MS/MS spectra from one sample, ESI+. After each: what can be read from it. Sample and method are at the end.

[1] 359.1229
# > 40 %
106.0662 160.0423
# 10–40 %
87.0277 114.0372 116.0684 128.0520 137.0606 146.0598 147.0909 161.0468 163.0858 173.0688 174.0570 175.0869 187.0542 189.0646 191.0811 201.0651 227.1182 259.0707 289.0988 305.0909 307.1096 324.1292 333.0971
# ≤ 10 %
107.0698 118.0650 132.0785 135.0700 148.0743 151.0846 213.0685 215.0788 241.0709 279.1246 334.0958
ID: Losses from the precursor: 3 H2O to 305.0909. Low-mass fragments fit 147.0909 C9H11N2+, 137.0606 C8H9O2+, 118.0650 C8H8N+. tR 4.0 min.

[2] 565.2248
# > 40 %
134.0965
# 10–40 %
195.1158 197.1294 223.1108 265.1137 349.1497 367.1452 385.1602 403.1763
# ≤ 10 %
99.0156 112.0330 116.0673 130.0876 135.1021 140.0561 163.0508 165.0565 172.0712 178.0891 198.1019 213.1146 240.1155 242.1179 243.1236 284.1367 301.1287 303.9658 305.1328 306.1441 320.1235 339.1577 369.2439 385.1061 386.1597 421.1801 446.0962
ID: Losses from the precursor: C6H12O6 to 385.1602. Low-mass fragments fit 172.0712 C6H10N3O3+, 134.0965 C9H12N+. tR 2.7 min.

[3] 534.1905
# > 40 %
147.0453 204.1021 [C12H14NO2+] 275.1758 [C16H23N2O2+] 292.2026 [C16H26N3O2+] 379.0834 [C18H19O7S+ (C7H13N3O lost)]
# 10–40 %
129.1381 [C7H17N2+] 146.1656 [C7H20N3+] 177.0551 [C10H9O3+] 188.0361 205.1029 211.1481 [C16H19+] 221.1284 [C12H17N2O2+] 276.1774 293.2080 325.0645 337.0739 [C16H17O6S+ (C9H15N3O2 lost)] 349.0703 [C12H17N2O8S+ (C13H15N lost)] 391.0760 409.0913 [C17H19N3O7S+•] 451.0923 463.0976
# ≤ 10 %
116.0705 [C5H10NO2+] 183.0687 [C6H15O4S+] 187.1106 246.1572 301.0705 307.0578 314.1419 [C15H24NO4S+] 333.0846 350.0725 363.0850 [C13H19N2O8S+ (C12H13N lost)] 392.0855 407.1998 433.0930 [C21H21O8S+ (C4H11N3 lost)] 434.1015 [C19H20N3O7S+ (C6H12O lost)] 469.1142
ID: Likely formula C25H31N3O8S ([M+H]+, ion C25H32N3O8S+). tR 3.5 min.
Ranked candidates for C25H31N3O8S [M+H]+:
- O=C(C=Cc1ccc(O)cc1)NCCCCNCCCNC(=O)C=Cc1ccc(O)c(OS(=O)(=O)O)c1 (in silico), p=0.12
- O=C(C=Cc1ccc(O)cc1)NCCCCNCCCNC(=O)C=Cc1ccc(OS(=O)(=O)O)c(O)c1 (in silico), p=0.05
- something else, p=0.83

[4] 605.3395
# > 40 %
229.1572 236.1157 [C12H16N2O3+•] 279.1355 [C14H19N2O4+] 295.1701 [C20H23O2+] 297.1467 313.1738 323.1615 [C16H23N2O5+] 331.1885 341.1706 [C16H25N2O6+] 349.1967 [C15H29N2O7+] 436.2425
# 10–40 %
86.0957 [C5H12N+] 116.0702 [C5H10NO2+] 166.0510 187.1393 211.1412 [C6H19N4O4+] 215.1409 [C13H17N3+•] 218.0994 221.1388 249.1248 [C13H17N2O3+] 251.1383 [C13H19N2O3+] 252.1436 261.1208 265.1565 [C17H19N3+•] 269.1456 [C8H21N4O6+] 293.1514 [C18H19N3O+•] 295.1204 332.1873 [C19H26NO4+] 359.1855 362.2065 377.1881 [C11H29N4O10+] 406.2274 410.2298 444.2799 [C19H42NO10+ (C8H7N3O lost)] 454.2467 [C26H34N2O5+•] 472.2648 [C22H38N3O8+ (C5H11NO3 lost)]
ID: Likely formula C27H48N4O11 ([M+H]+, ion C27H49N4O11+). tR 3.4 min.

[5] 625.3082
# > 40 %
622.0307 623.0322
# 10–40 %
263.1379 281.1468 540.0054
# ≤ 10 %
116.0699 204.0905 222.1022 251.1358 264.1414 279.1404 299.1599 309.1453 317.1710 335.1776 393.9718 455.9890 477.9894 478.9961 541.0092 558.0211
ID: Likely formula C29H44N4O11 ([M+H]+, ion C29H45N4O11+). Much of the strong signal is not assigned to this ion. tR 3.8 min.

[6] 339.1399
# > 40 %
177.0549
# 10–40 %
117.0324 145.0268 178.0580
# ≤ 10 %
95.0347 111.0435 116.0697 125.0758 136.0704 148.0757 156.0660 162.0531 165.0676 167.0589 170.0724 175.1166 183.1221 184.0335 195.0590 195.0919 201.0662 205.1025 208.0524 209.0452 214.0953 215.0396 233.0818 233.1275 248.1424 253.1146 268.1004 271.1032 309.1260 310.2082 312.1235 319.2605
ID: Low-mass fragments fit 156.0660 C7H10NO3+, 116.0697 C5H10NO2+. tR 3.6 min.

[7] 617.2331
# > 40 %
177.0546 [C10H9O3+]
# 10–40 %
145.0279 [C9H5O2+] 147.0423
# ≤ 10 %
116.0709 [C5H10NO2+] 145.0647 [C10H9O+] 163.0373 172.1434 178.0578 180.1012 [C10H14NO2+] 215.1395 [C10H19N2O3+] 220.0978 [C12H14NO3+] 251.1337 264.1371 [C18H18NO+] 266.0562 266.1504 271.1712 289.1623 295.1594 383.1833 393.9646 417.2216 441.1931 442.2973 533.2272 614.7662
ID: Likely formula C30H36N2O12 ([M+H]+, ion C30H37N2O12+). This scan alone may not settle the call. tR 3.6 min.
Ranked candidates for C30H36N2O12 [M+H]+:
- COc1cc(C=CC(=O)NCCCCNC(=O)C=Cc2ccc(OC3OC(C(=O)O)C(O)C(O)C3O)c(OC)c2)ccc1O (in silico), p=0.18
- something else, p=0.82

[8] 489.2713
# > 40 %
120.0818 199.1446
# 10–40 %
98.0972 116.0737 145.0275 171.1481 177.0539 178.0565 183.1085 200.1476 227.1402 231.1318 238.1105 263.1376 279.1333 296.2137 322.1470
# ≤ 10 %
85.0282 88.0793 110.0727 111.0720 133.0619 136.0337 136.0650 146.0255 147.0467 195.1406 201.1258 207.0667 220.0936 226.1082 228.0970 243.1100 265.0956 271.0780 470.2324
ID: Low-mass fragments fit 98.0972 C6H12N+, 85.0282 C4H5O2+. tR 3.6 min.

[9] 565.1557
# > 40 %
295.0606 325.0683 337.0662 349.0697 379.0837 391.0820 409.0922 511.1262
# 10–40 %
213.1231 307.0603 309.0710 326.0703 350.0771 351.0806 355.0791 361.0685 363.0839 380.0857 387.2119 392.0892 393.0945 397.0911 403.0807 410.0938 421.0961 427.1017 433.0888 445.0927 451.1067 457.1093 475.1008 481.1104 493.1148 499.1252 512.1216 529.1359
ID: Composition C26H29O14+; not identified further. tR 3.3 min.

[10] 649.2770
# > 40 %
177.0560 265.1538 [C14H21N2O3+]
# 10–40 %
116.0715 [C5H10NO2+] 167.0706 [C9H11O3+] 178.0575 231.0668 [C16H9NO+•] 248.1309 [C17H16N2+•] 280.1188 [C14H18NO5+] 341.1886 [C25H25O+]
# ≤ 10 %
107.0504 143.1076 [C8H15O2+] 145.0303 189.1122 [C9H17O4+] 199.1367 207.0670 212.1082 [C14H14NO+] 212.1360 229.1555 [C11H21N2O3+] 232.0668 [C5H14NO9+] 246.1093 261.1600 [C15H21N2O2+] 264.1239 [C14H18NO4+] 265.0753 266.1646 282.1301 311.1793 339.1700 [C20H23N2O3+] 359.1936 367.1147 [C16H19N2O8+] 369.1880 [C14H29N2O9+] 370.1835 385.1348 393.1919 [C21H29O7+] 567.3154
ID: Likely formula C35H40N2O10 ([M+H]+, ion C35H41N2O10+). This scan alone may not settle the call. tR 4.3 min.

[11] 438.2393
# > 40 %
147.0446 [C9H7O2+] 204.1011 [C12H14NO2+]
# 10–40 %
119.0489 [C8H7O+] 201.0546 [C12H9O3+] 256.0602 [C14H10NO4+ (C11H22N2 lost)] 292.2002 [C16H26N3O2+ (C9H6O2 lost)] 323.0918
# ≤ 10 %
148.0489 202.0578 203.1167 [C12H15N2O+] 205.1041 206.1168 [C12H16NO2+] 275.1759 [C16H23N2O2+ (C9H9NO2 lost)]
ID: Tentatively Dicoumaroyl Spermidine, O=C(C=Cc1ccc(O)cc1)NCCCCNCCCNC(=O)C=Cc1ccc(O)cc1 or a related isomer (C25H31N3O4, [M+H]+). tR 3.7 min.
Ranked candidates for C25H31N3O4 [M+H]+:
- Dicoumaroyl Spermidine, O=C(C=Cc1ccc(O)cc1)NCCCCNCCCNC(=O)C=Cc1ccc(O)cc1, p=0.26
- O=C1CC(c2ccc(O)cc2)NCCCN(C(=O)C=Cc2ccc(O)cc2)CCCCN1, p=0.11
- O=C1CC(c2ccc(O)cc2)NCCCCN(C(=O)C=Cc2ccc(O)cc2)CCCN1 (in silico), p=0.03
- something else, p=0.60

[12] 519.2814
# > 40 %
120.0809 [C8H10N+] 211.1439 [C11H19N2O2+]
# 10–40 %
116.0701 [C5H10NO2+] 177.0532 [C8H7N3O2+•] 212.1471 229.1554 [C11H21N2O3+] 239.1393 [C12H19N2O3+] 257.1489 [C12H21N2O4+] 263.1393 [C14H19N2O3+]
# ≤ 10 %
86.0956 [C5H12N+] 145.0277 [C9H5O2+] 183.1497 [C10H19N2O+] 230.1616 264.1439
ID: Likely formula C26H38N4O7 ([M+H]+, ion C26H39N4O7+). tR 3.6 min.

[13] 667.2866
# > 40 %
177.0552 [C10H9O3+]
# 10–40 %
145.0270 178.0599 209.0781
# ≤ 10 %
162.0569 165.0926 179.0664 [C5H11N2O5+] 181.0875 201.0532 205.1230 [C13H17O2+] 210.0872 291.1314 355.1198 473.2357 [C23H37O10+ (C12H6N2O lost)] 622.0349
ID: Best ion formula, uncertain: C35H43N2O11+. tR 4.3 min.

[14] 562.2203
# > 40 %
177.0541 [C10H9O3+]
# 10–40 %
145.0306 178.0529 [C6H12NO3S+] 265.1533 [C14H21N2O3+]
# ≤ 10 %
146.0581 162.0517 [C4H8N3O4+] 172.0397 232.0615 [C12H10NO4+] 248.1287 [C14H18NO3+] 325.0807 [C17H13N2O5+] 337.0729 [C16H17O6S+] 349.0703 [C12H17N2O8S+] 379.0809 391.0768 409.0896 421.0872 445.0920 463.0985 481.1042 511.1313 529.1388
ID: Likely formula C27H35N3O8S ([M+H]+, ion C27H36N3O8S+). tR 3.5 min.
Ranked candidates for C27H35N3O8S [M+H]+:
- COc1cc(C=CC(=O)NCCCCNC(=O)CC(SCC(N)C(=O)O)c2ccc(O)c(OC)c2)ccc1O (in silico), p=0.17
- something else, p=0.83

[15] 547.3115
# > 40 %
178.0861 [C10H12NO2+]
# 10–40 %
116.0719 177.0563 [C13H7N+•] 291.1711 [C16H23N2O3+]
# ≤ 10 %
179.0902 319.1649 [C17H23N2O4+]
ID: Likely formula C28H42N4O7 ([M+H]+, ion C28H43N4O7+). tR 4.1 min.

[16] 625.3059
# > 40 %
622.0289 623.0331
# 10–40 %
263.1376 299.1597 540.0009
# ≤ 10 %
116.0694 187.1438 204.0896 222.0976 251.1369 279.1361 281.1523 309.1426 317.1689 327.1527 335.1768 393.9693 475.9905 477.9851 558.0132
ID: Likely formula C29H44N4O11 ([M+H]+, ion C29H45N4O11+). Much of the strong signal is not assigned to this ion. tR 3.8 min.

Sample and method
Species: Mus musculus
Mass spectrometer: maXis
Preparation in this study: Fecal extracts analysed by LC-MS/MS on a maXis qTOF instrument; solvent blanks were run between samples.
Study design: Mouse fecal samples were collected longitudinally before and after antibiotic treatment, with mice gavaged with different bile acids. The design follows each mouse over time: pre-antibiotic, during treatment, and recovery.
This injection: time: week 1; method: maXis qTOF, LC-MS/MS; treatment: antibiotics (ampicillin, vancomycin, neomycin, metronidazole) and bile acid gavage; material: feces
Project: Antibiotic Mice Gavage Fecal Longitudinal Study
Tags: Bile Acids, Gavage Mice, Fecal Longitudinal
